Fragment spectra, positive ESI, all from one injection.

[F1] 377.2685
mz[67.0545] = 25 C5H7+, mz[81.0700] = 38 C6H9+, mz[93.0698] = 29 C7H9+, mz[95.0855] = 33 C7H11+, mz[105.0698] = 25 C8H9+, mz[119.0854] = 35 C9H11+, mz[121.1010] = 30 C9H13+, mz[131.0854] = 42 C10H11+, mz[133.1010] = 39 C10H13+, mz[135.1167] = 30 C10H15+, mz[145.1011] = 29, mz[147.1167] = 27 C11H15+, mz[159.1167] = 41 C12H15+, mz[161.1325] = 28 C12H17+, mz[173.1324] = 41 C13H17+, mz[175.1479] = 26 C13H19+, mz[187.1480] = 37 C14H19+, mz[201.1635] = 52 C15H21+, mz[267.2106] = 68 C20H27+, mz[285.2211] = 100 C20H29O+, mz[359.2192] = 47, mz[377.2688] = 85 precursor
ID: Likely the lipid MG 20:5 (C23H36O4, [M+H]+). Elutes at 341 s.

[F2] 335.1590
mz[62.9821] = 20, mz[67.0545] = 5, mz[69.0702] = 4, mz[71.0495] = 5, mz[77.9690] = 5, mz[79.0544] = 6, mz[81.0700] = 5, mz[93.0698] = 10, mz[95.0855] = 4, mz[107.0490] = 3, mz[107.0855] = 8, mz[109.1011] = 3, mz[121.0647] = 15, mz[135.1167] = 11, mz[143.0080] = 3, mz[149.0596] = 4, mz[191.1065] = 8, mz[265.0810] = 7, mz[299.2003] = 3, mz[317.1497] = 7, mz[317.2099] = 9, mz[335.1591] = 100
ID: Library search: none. No formula scored well. Small ions: 135.1167 C10H15+, 121.0647 C8H9O+, 109.1011 C8H13+, 107.0855 C8H11+, 107.0490 C7H7O+, 95.0855 C7H11+, 93.0698 C7H9+, 81.0700 C6H9+, 79.0544 C6H7+, 71.0495 C4H7O+, 69.0702 C5H9+, 67.0545 C5H7+. Elutes at 341 s.

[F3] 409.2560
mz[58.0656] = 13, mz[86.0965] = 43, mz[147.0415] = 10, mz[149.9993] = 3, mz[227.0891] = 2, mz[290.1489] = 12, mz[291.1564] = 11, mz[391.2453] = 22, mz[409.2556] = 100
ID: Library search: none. No formula scored well. Losses from the precursor: H2O to 391.2453. Small ions: 86.0965 C5H12N+. Commonly read as 86.0965 (leucine or isoleucine immonium), though other structures fit. Elutes at 334 s.

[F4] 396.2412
mz[57.0703] = 4 C4H9+, mz[60.0448] = 100 C2H6NO+, mz[67.0546] = 9 C5H7+, mz[69.0702] = 7 C5H9+, mz[72.0447] = 4 C3H6NO+, mz[79.0544] = 6 C6H7+, mz[81.0700] = 12 C6H9+, mz[83.0856] = 6 C6H11+, mz[93.0698] = 6 C7H9+, mz[95.0855] = 12 C7H11+, mz[97.1011] = 4 C7H13+, mz[109.1011] = 6 C8H13+, mz[250.2532] = 5 C17H32N+, mz[262.2530] = 8, mz[280.2635] = 46, mz[298.2740] = 49 C18H36NO2+, mz[316.2845] = 35 C18H38NO3+
ID: Tentative composition C18H38NO6S+. Likely class: Organic sulfuric acids and derivatives. Elutes at 333 s.
Chance of each structure for C18H37NO6S [M+H]+: CCCCCCCCCCCC=CCC(OS(=O)(=O)O)C(O)C(N)CO 10%; CC(C)CCCCCCCCC=CCC(OS(=O)(=O)O)C(O)C(N)CO 7%; something else 83%

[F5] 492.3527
mz[60.0812] = 4 C3H10N+, mz[86.0964] = 5 C5H12N+, mz[104.1069] = 100 C5H14NO+, mz[132.1018] = 19 C6H14NO2+, mz[492.3528] = 47 precursor
ID: Tentative composition C25H50NO8+. Elutes at 341 s.

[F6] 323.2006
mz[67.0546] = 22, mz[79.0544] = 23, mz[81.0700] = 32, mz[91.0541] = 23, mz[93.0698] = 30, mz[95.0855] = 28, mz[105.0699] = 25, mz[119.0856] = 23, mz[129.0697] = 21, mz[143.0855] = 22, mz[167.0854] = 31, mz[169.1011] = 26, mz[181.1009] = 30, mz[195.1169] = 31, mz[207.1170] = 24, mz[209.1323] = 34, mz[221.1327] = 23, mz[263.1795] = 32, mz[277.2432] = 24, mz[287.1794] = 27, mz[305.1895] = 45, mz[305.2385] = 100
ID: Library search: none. No formula scored well. Losses from the precursor: H2O to 305.1895, 2 H2O to 287.1794, C2H4O2 to 263.1795. Small ions: 169.1011 C13H13+, 143.0855 C11H11+, 129.0697 C10H9+, 119.0856 C9H11+, 105.0699 C8H9+, 95.0855 C7H11+, 93.0698 C7H9+, 91.0541 C7H7+, 81.0700 C6H9+, 79.0544 C6H7+, 67.0546 C5H7+. Commonly read as 91.0541 (benzyl or tropylium), though other structures fit. Elutes at 330 s.

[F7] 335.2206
mz[62.9821] = 18, mz[67.0545] = 7 C5H7+, mz[69.0702] = 5 C5H9+, mz[71.0494] = 6 C4H7O+, mz[77.9690] = 5, mz[79.0544] = 9 C6H7+, mz[81.0700] = 8 C6H9+, mz[91.0542] = 4 C7H7+, mz[93.0698] = 13 C7H9+, mz[95.0855] = 6 C7H11+, mz[105.0698] = 4 C8H9+, mz[107.0855] = 10 C8H11+, mz[109.1012] = 5 C8H13+, mz[121.0647] = 18 C8H9O+, mz[135.1167] = 13 C10H15+, mz[149.0598] = 6 C9H9O2+, mz[191.1065] = 8, mz[265.0810] = 5, mz[299.2005] = 5, mz[317.1497] = 6, mz[317.2097] = 12, mz[335.2193] = 100 precursor
ID: Tentative composition C18H32NaO4+. Elutes at 341 s.

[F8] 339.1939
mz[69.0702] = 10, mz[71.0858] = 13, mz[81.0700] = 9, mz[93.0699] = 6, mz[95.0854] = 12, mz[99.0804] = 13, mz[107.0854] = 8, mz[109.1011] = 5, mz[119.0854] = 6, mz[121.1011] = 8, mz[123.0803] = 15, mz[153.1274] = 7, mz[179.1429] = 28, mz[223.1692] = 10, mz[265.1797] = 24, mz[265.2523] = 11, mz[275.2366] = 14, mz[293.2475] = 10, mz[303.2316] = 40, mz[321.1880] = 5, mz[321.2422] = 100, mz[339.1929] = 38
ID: Tentative composition C20H28NaO3+. This scan alone may not settle the call. Much of the strong signal is not assigned to this ion. Elutes at 345 s.

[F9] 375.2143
mz[79.0544] = 4 C6H7+, mz[81.0700] = 7 C6H9+, mz[93.0698] = 5 C7H9+, mz[95.0856] = 5 C7H11+, mz[117.0698] = 10 C9H9+, mz[119.0854] = 5 C9H11+, mz[129.0697] = 9 C10H9+, mz[131.0856] = 7 C10H11+, mz[143.0856] = 6 C11H11+, mz[145.1011] = 6, mz[157.1013] = 5 C12H13+, mz[171.1169] = 6 C13H15+, mz[185.1324] = 7 C14H17+, mz[195.1166] = 5 C15H15+, mz[199.1481] = 7 C15H19+, mz[209.1330] = 5, mz[241.1953] = 6 C18H25+, mz[247.1303] = 5 C13H20NaO3+, mz[265.1951] = 10, mz[283.2055] = 13 C20H27O+, mz[357.2031] = 5 C20H30NaO4+, mz[375.2135] = 100 precursor
ID: Tentatively 15-keto Prostaglandin E1, CCCCCC(=O)C=CC1C(O)CC(=O)C1CCCCCCC(=O)O (C20H32O5, [M+Na]+). Another ion of the same compound would help confirm this. Elutes at 339 s.

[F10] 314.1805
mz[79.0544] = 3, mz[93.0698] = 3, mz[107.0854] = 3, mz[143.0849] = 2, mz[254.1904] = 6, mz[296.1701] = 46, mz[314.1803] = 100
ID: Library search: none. Formula candidates: C12H28NO8+ 0.85. Top candidate: [M+H]+ of C12H27NO8. If C12H28NO8+: main product ions: 296.1701 C12H26NO7+, 143.0849 C11H11+, 107.0854 C8H11+, 93.0698 C7H9+, 79.0544 C6H7+. Losses from the precursor: H2O to 296.1701. Elutes at 340 s.

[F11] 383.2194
mz[126.0220] = 5, mz[258.1922] = 4, mz[347.1987] = 8, mz[365.2087] = 81 C22H30NaO3+, mz[383.2199] = 100 precursor
ID: Tentatively Iloprost, CC#CCC(C)C(O)C=CC1C(O)CC2CC(=CCCCC(=O)O)CC21 (C22H32O4, [M+Na]+). Elutes at 335 s.
Chance of each structure for C22H32O4 [M+Na]+: Iloprost, CC#CCC(C)C(O)C=CC1C(O)CC2CC(=CCCCC(=O)O)CC21 65%; O=C(O)CCCC=C1CC2CC(O)C(C#CC(O)C3CCCCC3)C2C1 11%; CC#CCC(C)CC=C(O)C1C(O)CC2C=C(CCCCC(=O)O)CC21 4%; O=C(O)CCCC=C1CC2C1CCC(O)C2C#CCC1(O)CCCCC1 4%; something else 16%

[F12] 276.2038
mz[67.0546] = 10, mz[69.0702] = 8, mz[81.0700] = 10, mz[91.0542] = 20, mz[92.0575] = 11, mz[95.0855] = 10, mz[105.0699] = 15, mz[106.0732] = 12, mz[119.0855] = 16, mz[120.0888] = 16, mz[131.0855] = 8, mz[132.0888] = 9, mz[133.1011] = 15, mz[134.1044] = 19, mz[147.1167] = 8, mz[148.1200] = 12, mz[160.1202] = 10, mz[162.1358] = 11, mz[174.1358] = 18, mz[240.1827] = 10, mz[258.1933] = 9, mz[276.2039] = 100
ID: The ion is C18H27O2+. The selected precursor is its M+1 isotope peak. Elutes at 334 s.

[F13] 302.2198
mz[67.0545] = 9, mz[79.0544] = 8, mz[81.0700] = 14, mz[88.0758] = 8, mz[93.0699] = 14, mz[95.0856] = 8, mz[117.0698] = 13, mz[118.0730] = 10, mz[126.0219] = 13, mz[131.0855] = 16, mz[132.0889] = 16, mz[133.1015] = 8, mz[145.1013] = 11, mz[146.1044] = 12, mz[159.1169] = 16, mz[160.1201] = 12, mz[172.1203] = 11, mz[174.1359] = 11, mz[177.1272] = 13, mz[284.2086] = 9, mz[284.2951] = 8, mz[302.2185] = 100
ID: Tentative composition C20H29O2+. The selected precursor is its M+1 isotope peak. Elutes at 331 s.

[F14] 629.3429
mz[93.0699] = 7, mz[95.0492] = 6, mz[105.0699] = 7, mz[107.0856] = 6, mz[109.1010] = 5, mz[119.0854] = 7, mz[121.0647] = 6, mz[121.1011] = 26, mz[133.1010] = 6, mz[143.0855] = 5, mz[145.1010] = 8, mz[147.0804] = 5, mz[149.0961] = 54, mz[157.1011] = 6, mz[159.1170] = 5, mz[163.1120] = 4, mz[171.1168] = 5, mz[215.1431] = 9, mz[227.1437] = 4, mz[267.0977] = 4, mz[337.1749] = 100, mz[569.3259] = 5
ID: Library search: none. Formula candidates: C34H49N2O9+ 0.46. Small ions: 171.1168 C13H15+, 157.1011 C12H13+, 149.0961 C10H13O+, 133.1010 C10H13+, 121.1011 C9H13+, 121.0647 C8H9O+, 119.0854 C9H11+, 109.1010 C8H13+, 107.0856 C8H11+, 105.0699 C8H9+, 95.0492 C6H7O+, 93.0699 C7H9+. Elutes at 348 s.

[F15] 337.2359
mz[57.0704] = 3 C4H9+, mz[62.9821] = 3, mz[69.0702] = 1 C5H9+, mz[81.0700] = 2 C6H9+, mz[85.0648] = 2 C5H9O+, mz[93.0699] = 2 C7H9+, mz[95.0854] = 2 C7H11+, mz[107.0854] = 2 C8H11+, mz[109.0647] = 2 C7H9O+, mz[109.1012] = 1 C8H13+, mz[119.0855] = 1 C9H11+, mz[121.1010] = 1 C9H13+, mz[135.0807] = 1 C9H11O+, mz[137.0596] = 6 C8H9O2+, mz[165.0909] = 1 C10H13O2+, mz[186.0624] = 1, mz[235.1687] = 1 C15H23O2+, mz[267.0965] = 3, mz[309.2417] = 2 C19H33O3+, mz[319.1670] = 3, mz[319.2264] = 11 C20H31O3+, mz[337.2386] = 100 precursor
ID: Tentative composition C20H33O4+. This scan alone may not settle the call. Elutes at 348 s.
Chance of each structure for C20H32O4 [M+H]+: Dihydroagathic acid, C=C1CCC2C(C)(C(=O)O)CCCC2(C)C1CCC(C)CC(=O)O 14%; something else 86%

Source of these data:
Source given for the study: environmental samples
Acquired on: Q Exactive
Method: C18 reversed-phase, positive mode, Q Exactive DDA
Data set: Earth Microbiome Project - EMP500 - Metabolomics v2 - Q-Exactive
